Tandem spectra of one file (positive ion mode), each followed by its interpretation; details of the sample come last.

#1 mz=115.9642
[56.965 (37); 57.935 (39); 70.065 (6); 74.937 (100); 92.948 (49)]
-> Reads as inorganic or metal-containing ion. It comes off at 0.6 min.

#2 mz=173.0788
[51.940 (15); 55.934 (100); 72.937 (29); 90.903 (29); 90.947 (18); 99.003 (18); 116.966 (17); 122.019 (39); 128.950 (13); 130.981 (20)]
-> Reads as inorganic or metal-containing ion. It comes off at 0.7 min.

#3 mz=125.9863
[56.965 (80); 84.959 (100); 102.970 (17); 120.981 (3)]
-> Likely calcium adduct ion: CaC3H4NO2+. It comes off at 0.7 min.

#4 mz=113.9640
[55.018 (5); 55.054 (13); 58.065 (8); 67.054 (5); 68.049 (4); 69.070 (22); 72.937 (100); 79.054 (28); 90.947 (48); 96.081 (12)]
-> Likely iron adduct ion: FeC2H4NO+. It comes off at 0.7 min.

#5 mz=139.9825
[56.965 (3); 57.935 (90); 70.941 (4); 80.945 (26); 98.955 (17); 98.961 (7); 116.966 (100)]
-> Reads as inorganic or metal-containing ion. It comes off at 0.7 min.

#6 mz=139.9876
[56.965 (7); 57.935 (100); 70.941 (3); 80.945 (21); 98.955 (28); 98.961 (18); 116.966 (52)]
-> Reads as inorganic or metal-containing ion. It comes off at 0.7 min.

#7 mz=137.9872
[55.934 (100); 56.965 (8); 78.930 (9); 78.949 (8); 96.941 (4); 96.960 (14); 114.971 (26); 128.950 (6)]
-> Reads as inorganic or metal-containing ion. It comes off at 0.7 min.

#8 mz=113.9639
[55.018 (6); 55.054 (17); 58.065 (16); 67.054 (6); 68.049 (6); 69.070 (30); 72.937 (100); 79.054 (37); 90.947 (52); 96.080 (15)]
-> Likely iron adduct ion: FeC2H4NO+. A better scan would help confirm this. It comes off at 0.7 min.

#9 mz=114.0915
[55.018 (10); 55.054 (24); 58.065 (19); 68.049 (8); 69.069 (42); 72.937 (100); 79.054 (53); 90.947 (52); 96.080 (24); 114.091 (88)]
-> Ion C6H12NO+, likely [M+H]+ of C6H11NO; structure open. It comes off at 0.7 min.
Candidates, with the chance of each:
- 0.12 Caprolactam, OC1=NCCCCC1 as [M+H]+
- 0.04 Aminocaproic acid, NCCCCCC(=O)O as [M+H-H2O]+
- 0.04 Leucine, CC(C)CC(N)C(=O)O as [M+H-H2O]+
- 0.03 3-iminohexan-2-one, CCCC(=N)C(C)=O as [M+H]+
- 0.77 something else
Peaks:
- m/z 55.018 C3H3O+ (C3H9N lost)
- m/z 55.054 C4H7+ (C2H5NO lost)
- m/z 58.065 C3H8N+ (C3H4O lost)
- m/z 68.049 C4H6N+ (C2H6O lost)
- m/z 69.069 C5H9+ (CH3NO lost)
- m/z 79.054 C6H7+ (H2O + NH3 lost)
- m/z 96.080 C6H10N+ (H2O lost)
- m/z 114.091 precursor

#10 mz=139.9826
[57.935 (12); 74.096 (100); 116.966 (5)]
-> Reads as inorganic or metal-containing ion. It comes off at 0.7 min.

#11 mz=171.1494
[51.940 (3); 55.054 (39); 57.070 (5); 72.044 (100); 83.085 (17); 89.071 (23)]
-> [M+H]+ of C9H18N2O; best candidate, uncertain: 3-Cyclohexyl-1,1-dimethylurea, CN(C)C(=O)NC1CCCCC1. It comes off at 0.8 min.
Candidates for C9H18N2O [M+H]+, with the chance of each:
- 0.52 3-Cyclohexyl-1,1-dimethylurea, CN(C)C(=O)NC1CCCCC1
- 0.48 something else
Peaks:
- m/z 55.054 C4H7+ (C5H12N2O lost)
- m/z 57.070 C4H9+ (C5H10N2O lost)
- m/z 72.044 C3H6NO+ (C6H13N lost)
- m/z 83.085 C6H11+ (C3H8N2O lost)
- m/z 89.071 C3H9N2O+ (C6H10 lost)

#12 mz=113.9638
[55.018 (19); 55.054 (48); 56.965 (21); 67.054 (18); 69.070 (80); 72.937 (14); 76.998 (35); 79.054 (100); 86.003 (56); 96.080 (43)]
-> Likely iron adduct ion: FeC2H4NO+. A better scan would help confirm this. It comes off at 0.8 min.

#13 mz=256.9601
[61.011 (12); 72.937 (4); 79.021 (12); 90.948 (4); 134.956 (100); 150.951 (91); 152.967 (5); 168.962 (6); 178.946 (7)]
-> Reads as inorganic or metal-containing ion. It comes off at 0.8 min.

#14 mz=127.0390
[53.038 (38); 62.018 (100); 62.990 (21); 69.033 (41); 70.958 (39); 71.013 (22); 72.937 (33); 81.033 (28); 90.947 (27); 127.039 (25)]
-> The ion is C6H7O3+. A better scan would help confirm this. Much of the strong signal is not assigned to this ion. It comes off at 0.8 min.

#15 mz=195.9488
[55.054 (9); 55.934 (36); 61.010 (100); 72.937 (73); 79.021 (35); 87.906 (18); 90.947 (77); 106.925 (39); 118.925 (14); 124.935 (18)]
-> Reads as inorganic or metal-containing ion. It comes off at 0.8 min.

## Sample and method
Sample: run type: blank; method: Orbitrap ID-X, LC-MS/MS
Dataset: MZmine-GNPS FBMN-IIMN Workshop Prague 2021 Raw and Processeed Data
